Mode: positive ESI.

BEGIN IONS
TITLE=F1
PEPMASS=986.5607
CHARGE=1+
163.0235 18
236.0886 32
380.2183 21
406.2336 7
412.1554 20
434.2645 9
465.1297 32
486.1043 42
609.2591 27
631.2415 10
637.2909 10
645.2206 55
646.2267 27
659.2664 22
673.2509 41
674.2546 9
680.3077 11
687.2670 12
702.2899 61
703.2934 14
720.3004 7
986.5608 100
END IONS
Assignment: Unassigned. RT = 9.1 min

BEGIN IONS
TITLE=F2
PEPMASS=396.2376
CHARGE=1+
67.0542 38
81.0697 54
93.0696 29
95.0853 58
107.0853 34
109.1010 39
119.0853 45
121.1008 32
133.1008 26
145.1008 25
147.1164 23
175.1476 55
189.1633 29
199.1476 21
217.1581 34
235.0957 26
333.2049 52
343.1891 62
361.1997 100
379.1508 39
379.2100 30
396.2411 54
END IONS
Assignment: Losses from the precursor: H2O + NH3 to 361.1997. Small ions: 119.0853 C9H11+, 95.0853 C7H11+, 81.0697 C6H9+. Formula candidates: C21H34NO6+ (95% of fragment height). If right, neutral C21H30O6, [M+NH4]+. RT = 5.5 min

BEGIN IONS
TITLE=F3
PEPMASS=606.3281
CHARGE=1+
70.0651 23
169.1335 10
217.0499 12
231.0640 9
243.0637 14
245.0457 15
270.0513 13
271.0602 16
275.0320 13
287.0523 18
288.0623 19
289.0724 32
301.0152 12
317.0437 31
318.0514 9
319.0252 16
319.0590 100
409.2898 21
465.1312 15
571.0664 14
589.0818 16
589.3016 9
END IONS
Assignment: Tentative composition C33H44N5O6+. This scan alone may not settle the call. RT = 6.2 min.
Chance of each structure for C33H40N4O6 [M+NH4]+: CC(C)C1NC(=O)C2CCCN2C(=O)C(Cc2ccccc2)NC(=O)C(Cc2ccccc2)OC(=O)C2CCCN2C1=O (in silico), p=12% | other, p=88%

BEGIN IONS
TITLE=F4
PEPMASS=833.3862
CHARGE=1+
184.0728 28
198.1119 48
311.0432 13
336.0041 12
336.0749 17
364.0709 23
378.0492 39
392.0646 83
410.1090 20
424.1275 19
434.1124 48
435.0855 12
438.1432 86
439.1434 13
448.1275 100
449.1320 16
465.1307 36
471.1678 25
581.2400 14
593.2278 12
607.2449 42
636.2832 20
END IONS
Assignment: Not annotated. RT = 8.2 min

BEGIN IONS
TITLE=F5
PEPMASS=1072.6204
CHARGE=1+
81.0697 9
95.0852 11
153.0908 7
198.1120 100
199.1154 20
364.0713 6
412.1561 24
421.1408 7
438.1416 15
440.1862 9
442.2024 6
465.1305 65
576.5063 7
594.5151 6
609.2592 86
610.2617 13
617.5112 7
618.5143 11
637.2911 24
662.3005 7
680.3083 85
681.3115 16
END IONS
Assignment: Small ions: 153.0908 C9H13O2+, 95.0852 C7H11+, 81.0697 C6H9+. RT = 9.9 min

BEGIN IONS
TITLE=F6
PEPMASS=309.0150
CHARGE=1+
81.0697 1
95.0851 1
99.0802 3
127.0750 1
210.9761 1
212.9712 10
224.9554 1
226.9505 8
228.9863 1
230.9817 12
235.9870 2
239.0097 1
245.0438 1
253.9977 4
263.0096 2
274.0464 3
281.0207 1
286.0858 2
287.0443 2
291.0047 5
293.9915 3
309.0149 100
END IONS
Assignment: Losses from the precursor: H2O to 291.0047, CH2O2 to 263.0096. Small ions: 99.0802 C6H11O+, 95.0851 C7H11+, 81.0697 C6H9+. RT = 5.0 min

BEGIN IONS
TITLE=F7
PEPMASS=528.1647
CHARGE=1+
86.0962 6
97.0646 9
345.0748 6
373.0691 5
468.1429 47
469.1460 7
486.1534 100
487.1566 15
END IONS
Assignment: Losses from the precursor: C2H2O to 486.1534, C2H4O2 to 468.1429. Small ions: 97.0646 C6H9O+, 86.0962 C5H12N+. Formula candidates: C30H26NO8+ (73% of fragment height). RT = 5.4 min

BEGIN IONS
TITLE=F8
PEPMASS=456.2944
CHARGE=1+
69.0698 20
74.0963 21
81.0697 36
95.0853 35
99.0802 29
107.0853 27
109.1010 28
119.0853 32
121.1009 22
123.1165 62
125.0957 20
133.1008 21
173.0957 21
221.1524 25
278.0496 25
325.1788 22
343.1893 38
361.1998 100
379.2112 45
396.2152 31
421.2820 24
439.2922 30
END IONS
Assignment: Tentative composition C24H42NO7+. RT = 5.3 min

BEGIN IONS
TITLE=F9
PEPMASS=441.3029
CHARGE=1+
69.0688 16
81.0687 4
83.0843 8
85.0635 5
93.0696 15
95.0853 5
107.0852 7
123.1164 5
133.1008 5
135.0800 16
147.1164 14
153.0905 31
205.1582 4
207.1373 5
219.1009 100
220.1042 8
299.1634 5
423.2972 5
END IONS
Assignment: Small ions: 147.1164 C11H15+, 135.0800 C9H11O+, 93.0696 C7H9+. RT = 7.8 min

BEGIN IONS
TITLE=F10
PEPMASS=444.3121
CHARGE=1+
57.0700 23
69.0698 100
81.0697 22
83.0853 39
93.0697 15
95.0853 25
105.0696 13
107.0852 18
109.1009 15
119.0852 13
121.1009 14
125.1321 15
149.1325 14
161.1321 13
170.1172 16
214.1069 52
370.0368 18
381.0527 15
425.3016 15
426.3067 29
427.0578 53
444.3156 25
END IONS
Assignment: Small ions: 95.0853 C7H11+, 83.0853 C6H11+, 69.0698 C5H9+. RT = 8.3 min

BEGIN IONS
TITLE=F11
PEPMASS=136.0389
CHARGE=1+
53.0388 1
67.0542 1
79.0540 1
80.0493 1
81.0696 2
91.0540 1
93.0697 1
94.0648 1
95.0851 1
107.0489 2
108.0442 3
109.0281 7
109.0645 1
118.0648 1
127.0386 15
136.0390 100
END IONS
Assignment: Losses from the precursor: HCN to 109.0281, CO to 108.0442. Composition C7H6NO2+; not identified further. RT = 7.9 min

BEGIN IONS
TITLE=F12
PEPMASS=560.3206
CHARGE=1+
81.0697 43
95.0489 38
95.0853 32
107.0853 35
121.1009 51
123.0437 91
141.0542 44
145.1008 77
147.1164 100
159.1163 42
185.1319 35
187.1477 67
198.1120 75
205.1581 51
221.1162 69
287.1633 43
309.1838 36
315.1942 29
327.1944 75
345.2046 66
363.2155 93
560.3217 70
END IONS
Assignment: Tentative composition C31H46NO8+. RT = 4.8 min

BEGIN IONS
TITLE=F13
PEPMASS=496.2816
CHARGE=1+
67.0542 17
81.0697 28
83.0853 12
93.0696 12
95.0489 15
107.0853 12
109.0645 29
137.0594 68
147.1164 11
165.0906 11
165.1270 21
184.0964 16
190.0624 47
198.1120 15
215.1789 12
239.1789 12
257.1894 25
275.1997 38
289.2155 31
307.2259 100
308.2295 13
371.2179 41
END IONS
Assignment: Small ions: 165.1270 C11H17O+, 109.0645 C7H9O+, 81.0697 C6H9+. Formula candidates: C25H42N3O5S+ (94% of fragment height). RT = 6.8 min

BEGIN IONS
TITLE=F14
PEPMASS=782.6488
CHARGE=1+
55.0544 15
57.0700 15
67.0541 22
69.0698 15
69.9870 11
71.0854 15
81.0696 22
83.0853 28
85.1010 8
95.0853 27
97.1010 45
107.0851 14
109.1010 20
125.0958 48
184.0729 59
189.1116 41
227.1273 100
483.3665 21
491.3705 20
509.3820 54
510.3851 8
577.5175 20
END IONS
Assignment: Small ions: 125.0958 C8H13O+, 97.1010 C7H13+, 83.0853 C6H11+. RT = 11.1 min

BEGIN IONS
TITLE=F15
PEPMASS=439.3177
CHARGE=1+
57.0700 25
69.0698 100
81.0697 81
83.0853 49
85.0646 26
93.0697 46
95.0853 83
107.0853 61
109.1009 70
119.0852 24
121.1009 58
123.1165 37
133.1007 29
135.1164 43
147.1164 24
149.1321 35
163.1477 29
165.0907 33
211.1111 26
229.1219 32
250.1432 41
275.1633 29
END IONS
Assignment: Tentative composition C29H43O3+. RT = 9.1 min

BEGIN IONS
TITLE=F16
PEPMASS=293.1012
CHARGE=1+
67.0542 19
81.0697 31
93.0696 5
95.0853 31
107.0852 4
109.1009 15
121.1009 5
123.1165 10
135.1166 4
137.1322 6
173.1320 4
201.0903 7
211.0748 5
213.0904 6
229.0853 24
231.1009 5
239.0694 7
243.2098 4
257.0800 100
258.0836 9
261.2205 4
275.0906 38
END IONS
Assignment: Losses from the precursor: H2O to 275.0906, 2 H2O to 257.0800, CH2O2 + H2O to 229.0853. Tentatively Altenuene, COc1cc(O)c2c(c1)C1=CC(O)C(O)CC1(C)OC2=O or a related isomer (C15H16O6, [M+H]+). RT = 7.6 min.
Chance of each structure for C15H16O6 [M+H]+: Altenuene, COc1cc(O)c2c(c1)C1=CC(O)C(O)CC1(C)OC2=O, p=32% | other, p=68%

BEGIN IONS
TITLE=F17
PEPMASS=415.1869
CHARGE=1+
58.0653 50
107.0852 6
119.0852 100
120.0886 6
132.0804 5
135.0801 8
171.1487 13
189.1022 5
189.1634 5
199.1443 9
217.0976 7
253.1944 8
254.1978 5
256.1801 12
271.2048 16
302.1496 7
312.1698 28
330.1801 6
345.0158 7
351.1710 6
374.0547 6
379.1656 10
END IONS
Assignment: Small ions: 171.1487 C9H19N2O+, 119.0852 C9H11+, 58.0653 C3H8N+. RT = 5.7 min

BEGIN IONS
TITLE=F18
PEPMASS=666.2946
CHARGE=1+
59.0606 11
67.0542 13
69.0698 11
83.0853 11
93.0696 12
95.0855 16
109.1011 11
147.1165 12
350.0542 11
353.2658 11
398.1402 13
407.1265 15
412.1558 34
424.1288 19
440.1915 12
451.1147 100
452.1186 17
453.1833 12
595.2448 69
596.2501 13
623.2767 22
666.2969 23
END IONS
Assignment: Small ions: 95.0855 C7H11+, 93.0696 C7H9+, 67.0542 C5H7+. RT = 10.6 min

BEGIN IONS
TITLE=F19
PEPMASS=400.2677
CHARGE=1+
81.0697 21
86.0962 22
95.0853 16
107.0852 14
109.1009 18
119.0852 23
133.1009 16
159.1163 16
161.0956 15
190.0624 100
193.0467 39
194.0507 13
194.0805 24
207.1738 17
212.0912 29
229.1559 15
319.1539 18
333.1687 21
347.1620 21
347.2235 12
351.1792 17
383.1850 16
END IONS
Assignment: Tentative composition C21H38NO6+. RT = 5.0 min

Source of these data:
Species: Alternaria
Instrument: Q Exactive
Preparation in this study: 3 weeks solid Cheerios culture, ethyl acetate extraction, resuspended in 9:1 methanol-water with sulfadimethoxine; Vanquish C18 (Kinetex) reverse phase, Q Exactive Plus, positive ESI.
Material: fungal culture extract
Time: 3 weeks
Extract: ethyl acetate
Method: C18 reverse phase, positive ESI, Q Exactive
Title: Chemical and Genetic Fungal Diversity
